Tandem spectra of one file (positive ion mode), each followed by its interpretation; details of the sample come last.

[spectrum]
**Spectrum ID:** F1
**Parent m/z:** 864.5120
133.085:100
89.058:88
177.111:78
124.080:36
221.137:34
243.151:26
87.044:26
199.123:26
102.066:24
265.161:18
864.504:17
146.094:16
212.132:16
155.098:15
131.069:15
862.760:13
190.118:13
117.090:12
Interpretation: Low-mass fragments fit 89.058 C4H9O2+, 87.044 C4H7O2+. Often a marker: 89.058 (polyethylene glycol unit); isomers are possible. Retention 4.3 min.

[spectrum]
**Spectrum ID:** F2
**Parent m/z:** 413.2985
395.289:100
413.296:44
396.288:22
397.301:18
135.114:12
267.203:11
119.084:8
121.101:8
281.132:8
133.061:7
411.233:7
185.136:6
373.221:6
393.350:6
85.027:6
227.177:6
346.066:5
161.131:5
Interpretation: Precursor loses H2O to 395.289. Ranked ion formulas (unconfirmed): C22H41N2O5+ (46% of fragment height). Top candidate: [M+H]+ of C22H40N2O5. Assuming C22H41N2O5+: fragment formulas: 395.289 C22H39N2O4+, 227.177 C12H23N2O2+, 135.114 C5H15N2O2+, 133.061 C4H9N2O3+, 121.101 C9H13+, 119.084 C9H11+, 85.027 C4H5O2+. Retention 5.4 min.

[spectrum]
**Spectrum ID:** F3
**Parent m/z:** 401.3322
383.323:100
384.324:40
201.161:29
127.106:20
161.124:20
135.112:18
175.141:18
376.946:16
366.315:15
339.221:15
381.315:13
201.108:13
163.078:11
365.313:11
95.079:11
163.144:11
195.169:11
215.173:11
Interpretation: Precursor loses H2O to 383.323, 2 H2O to 365.313. Low-mass fragments fit 135.112 C5H15N2O2+. Retention 5.3 min.

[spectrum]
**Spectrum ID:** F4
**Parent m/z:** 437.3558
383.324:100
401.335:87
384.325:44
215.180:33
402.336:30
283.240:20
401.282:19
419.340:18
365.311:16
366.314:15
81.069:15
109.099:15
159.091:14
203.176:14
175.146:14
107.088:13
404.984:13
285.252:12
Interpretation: Precursor loses 2 H2O to 401.335, 3 H2O to 383.324. Retention 5.2 min.

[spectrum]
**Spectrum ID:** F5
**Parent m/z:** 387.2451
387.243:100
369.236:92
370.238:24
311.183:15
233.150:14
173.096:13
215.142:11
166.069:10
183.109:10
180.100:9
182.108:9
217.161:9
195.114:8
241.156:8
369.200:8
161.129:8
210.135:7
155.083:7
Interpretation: Precursor loses H2O to 369.236. Retention 4.7 min.

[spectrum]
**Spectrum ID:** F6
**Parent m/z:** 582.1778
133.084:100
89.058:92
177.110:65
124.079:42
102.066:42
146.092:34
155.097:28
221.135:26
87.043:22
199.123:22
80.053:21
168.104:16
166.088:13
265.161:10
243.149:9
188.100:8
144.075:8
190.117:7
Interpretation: Low-mass fragments fit 166.088 C9H12NO2+, 146.092 C5H12N3O2+, 87.043 C4H7O2+. Retention 4.3 min.

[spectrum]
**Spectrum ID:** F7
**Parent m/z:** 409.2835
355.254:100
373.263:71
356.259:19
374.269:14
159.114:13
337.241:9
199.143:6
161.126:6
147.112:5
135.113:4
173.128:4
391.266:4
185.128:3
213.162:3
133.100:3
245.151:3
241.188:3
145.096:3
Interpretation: Precursor loses 2 H2O to 373.263, 3 H2O to 355.254. Low-mass fragments fit 147.112 C6H15N2O2+. Retention 4.4 min.

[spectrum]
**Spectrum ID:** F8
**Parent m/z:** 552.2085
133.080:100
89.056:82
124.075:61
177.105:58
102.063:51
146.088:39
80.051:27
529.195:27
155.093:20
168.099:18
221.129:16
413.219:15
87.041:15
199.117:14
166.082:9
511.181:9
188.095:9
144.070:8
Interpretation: Best ion formula, uncertain: C26H34NO12+. Another ion of the same compound would help confirm this. Much of the strong signal is not assigned to this ion. Retention 4.4 min.

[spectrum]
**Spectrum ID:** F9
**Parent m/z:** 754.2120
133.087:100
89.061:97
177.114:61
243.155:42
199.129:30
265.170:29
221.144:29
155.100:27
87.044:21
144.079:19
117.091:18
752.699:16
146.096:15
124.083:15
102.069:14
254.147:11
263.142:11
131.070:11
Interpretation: Low-mass fragments fit 146.096 C10H12N+, 89.061 C4H9O2+, 87.044 C4H7O2+. Often a marker: 89.061 (polyethylene glycol unit); isomers are possible. Retention 4.2 min.

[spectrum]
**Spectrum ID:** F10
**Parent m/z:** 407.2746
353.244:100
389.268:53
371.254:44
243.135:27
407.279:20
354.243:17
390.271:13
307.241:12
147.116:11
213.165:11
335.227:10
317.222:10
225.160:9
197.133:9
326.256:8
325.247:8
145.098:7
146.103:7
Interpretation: Best ion formula, uncertain: C31H35+. Possibly formed in the source. Retention 4.3 min.

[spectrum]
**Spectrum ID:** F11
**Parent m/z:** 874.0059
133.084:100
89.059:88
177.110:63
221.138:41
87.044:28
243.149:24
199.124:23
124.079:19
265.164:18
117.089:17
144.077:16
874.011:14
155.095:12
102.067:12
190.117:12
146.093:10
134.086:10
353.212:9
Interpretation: Low-mass fragments fit 89.059 C4H9O2+, 87.044 C4H7O2+. Often a marker: 89.059 (polyethylene glycol unit); isomers are possible. Retention 4.3 min.

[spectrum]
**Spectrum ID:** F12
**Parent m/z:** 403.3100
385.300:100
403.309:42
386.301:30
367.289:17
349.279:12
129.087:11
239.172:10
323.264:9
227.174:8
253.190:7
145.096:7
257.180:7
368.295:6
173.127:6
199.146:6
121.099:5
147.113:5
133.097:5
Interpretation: Precursor loses H2O to 385.300, 2 H2O to 367.289, 3 H2O to 349.279. Low-mass fragments fit 133.097 C5H13N2O2+. Retention 4.4 min.

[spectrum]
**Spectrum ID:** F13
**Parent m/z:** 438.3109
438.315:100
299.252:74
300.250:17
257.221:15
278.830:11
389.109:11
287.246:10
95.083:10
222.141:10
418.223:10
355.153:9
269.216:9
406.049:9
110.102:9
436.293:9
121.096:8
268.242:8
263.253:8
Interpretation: Low-mass fragments fit 121.096 C4H13N2O2+. Retention 5.3 min.

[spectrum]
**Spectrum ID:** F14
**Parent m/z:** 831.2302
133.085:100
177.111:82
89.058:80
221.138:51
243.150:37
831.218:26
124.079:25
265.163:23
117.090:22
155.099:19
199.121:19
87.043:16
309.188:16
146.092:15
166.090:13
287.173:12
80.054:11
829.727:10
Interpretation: Low-mass fragments fit 146.092 C5H12N3O2+. Retention 4.3 min.

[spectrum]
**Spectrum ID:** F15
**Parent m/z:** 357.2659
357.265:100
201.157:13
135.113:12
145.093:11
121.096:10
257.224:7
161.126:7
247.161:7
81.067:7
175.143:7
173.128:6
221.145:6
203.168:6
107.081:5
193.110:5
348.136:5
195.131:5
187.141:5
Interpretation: Low-mass fragments fit 107.081 C3H11N2O2+. Retention 4.3 min.

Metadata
Species: Homo sapiens
Mass spectrometer: impact
Study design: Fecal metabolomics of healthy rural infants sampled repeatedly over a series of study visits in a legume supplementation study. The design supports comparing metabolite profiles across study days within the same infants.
This injection: time: day 18; method: C18 reverse phase, ESI positive, Maxis Impact HD; extract: ethanol-water (9:1); material: feces; clinical group: healthy
Study: Malawi Legume Study
Tags: Stool, metabolomics
MassIVE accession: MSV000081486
